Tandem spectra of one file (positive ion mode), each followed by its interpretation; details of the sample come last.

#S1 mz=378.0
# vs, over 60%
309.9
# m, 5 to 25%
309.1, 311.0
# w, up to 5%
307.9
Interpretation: Ion formula probably C15H17Cl3N3O2+. The selected precursor is its M+2 isotope peak. RT 1 s. CE 35.

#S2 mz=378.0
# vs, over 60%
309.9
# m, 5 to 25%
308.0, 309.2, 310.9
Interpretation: Ion formula probably C15H17Cl3N3O2+. The selected precursor is its M+2 isotope peak. RT 46 s. CE 35.

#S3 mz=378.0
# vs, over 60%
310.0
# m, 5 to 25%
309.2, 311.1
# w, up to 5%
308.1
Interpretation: Ion formula probably C15H17Cl3N3O2+. The selected precursor is its M+2 isotope peak. RT 80 s. CE 35.

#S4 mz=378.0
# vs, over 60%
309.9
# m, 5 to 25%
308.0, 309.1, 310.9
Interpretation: Ion formula probably C15H17Cl3N3O2+. The selected precursor is its M+2 isotope peak. RT 104 s. CE 35.

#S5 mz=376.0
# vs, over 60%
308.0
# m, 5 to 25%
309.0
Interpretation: [M+H]+ of C15H16Cl3N3O2: Prochloraz, CCCN(CCOc1c(Cl)cc(Cl)cc1Cl)C(=O)n1ccnc1. A better scan would help confirm this. (p = 0.91). RT 119 s. CE 35.
Ranked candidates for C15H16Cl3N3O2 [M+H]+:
91% Prochloraz, CCCN(CCOc1c(Cl)cc(Cl)cc1Cl)C(=O)n1ccnc1
9% none of these

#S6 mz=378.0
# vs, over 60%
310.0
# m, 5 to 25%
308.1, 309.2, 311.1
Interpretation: Ion formula probably C15H17Cl3N3O2+. The selected precursor is its M+2 isotope peak. RT 243 s. CE 35.

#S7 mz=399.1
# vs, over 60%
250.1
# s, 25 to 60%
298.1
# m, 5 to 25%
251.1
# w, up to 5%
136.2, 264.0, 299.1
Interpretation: Composition C15H23N6O5S+; not identified further. A better scan would help confirm this. RT 352 s. CE 35.

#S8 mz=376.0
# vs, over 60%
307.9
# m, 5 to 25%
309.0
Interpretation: Composition C15H17Cl3N3O2+; not identified further. A better scan would help confirm this. RT 447 s. CE 35.

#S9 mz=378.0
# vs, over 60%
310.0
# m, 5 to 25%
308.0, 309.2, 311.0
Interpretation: Composition C15H17Cl3N3O2+; not identified further. The selected precursor is its M+2 isotope peak. RT 468 s. CE 35.

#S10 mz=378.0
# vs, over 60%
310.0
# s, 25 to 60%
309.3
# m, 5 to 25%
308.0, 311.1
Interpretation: [M+H]+ of C15H16Cl3N3O2, probably Prochloraz, CCCN(CCOc1c(Cl)cc(Cl)cc1Cl)C(=O)n1ccnc1. Likely class: Phenol ethers. The selected precursor is its M+2 isotope peak. (p = 0.85). RT 537 s. CE 35.

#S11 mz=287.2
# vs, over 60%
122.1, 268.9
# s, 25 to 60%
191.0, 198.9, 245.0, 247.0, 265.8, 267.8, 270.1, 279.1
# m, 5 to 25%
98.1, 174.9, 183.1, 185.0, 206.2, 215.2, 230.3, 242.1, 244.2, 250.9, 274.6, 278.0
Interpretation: Ion formula probably C18H23O3+. The call may need more than this one scan. RT 541 s. CE 35.

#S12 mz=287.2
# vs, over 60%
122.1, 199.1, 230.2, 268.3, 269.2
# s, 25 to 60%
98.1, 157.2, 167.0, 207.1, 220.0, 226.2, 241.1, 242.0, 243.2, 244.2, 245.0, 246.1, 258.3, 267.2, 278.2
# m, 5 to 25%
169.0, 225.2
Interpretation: Ion formula probably C18H23O3+. The call may need more than this one scan. RT 565 s. CE 35.

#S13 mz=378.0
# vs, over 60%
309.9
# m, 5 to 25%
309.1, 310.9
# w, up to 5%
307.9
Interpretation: Ion formula probably C15H17Cl3N3O2+. The selected precursor is its M+2 isotope peak. RT 583 s. CE 35.

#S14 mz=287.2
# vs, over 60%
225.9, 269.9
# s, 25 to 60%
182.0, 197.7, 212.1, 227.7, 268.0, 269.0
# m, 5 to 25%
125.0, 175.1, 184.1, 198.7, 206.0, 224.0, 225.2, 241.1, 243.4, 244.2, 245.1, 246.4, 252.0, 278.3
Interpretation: Ion formula probably C18H23O3+. The call may need more than this one scan. RT 670 s. CE 35.

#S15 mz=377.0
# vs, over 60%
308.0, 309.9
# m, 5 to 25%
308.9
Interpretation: Ion formula probably C15H17Cl3N3O2+. The selected precursor is its M+1 isotope peak. RT 973 s. CE 35.

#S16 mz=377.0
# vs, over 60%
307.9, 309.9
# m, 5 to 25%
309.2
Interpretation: Ion formula probably C15H17Cl3N3O2+. The selected precursor is its M+1 isotope peak. RT 979 s. CE 35.

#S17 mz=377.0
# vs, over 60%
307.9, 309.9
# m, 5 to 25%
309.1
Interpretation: Ion formula probably C15H17Cl3N3O2+. The selected precursor is its M+1 isotope peak. RT 1027 s. CE 35.

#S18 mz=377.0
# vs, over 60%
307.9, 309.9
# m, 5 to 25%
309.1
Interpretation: Ion formula probably C15H17Cl3N3O2+. The selected precursor is its M+1 isotope peak. RT 1034 s. CE 35.

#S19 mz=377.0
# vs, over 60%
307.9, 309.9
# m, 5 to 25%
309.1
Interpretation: Ion formula probably C15H17Cl3N3O2+. The selected precursor is its M+1 isotope peak. RT 1046 s. CE 35.

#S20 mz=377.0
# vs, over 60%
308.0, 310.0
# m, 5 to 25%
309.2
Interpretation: Ion formula probably C15H17Cl3N3O2+. The selected precursor is its M+1 isotope peak. RT 1052 s. CE 35.

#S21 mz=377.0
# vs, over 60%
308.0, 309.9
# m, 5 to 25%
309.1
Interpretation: Ion formula probably C15H17Cl3N3O2+. The selected precursor is its M+1 isotope peak. RT 1057 s. CE 35.

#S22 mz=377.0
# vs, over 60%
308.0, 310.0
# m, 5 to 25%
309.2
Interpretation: Ion formula probably C15H17Cl3N3O2+. The selected precursor is its M+1 isotope peak. RT 1063 s. CE 35.

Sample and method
Study organism: Lotus japonicus
Instrument: LTQ-FT (Thermo Fisher Scientific)
Sample: tissue: flower; organism: Lotus japonicus; ecotype: B-129
Title: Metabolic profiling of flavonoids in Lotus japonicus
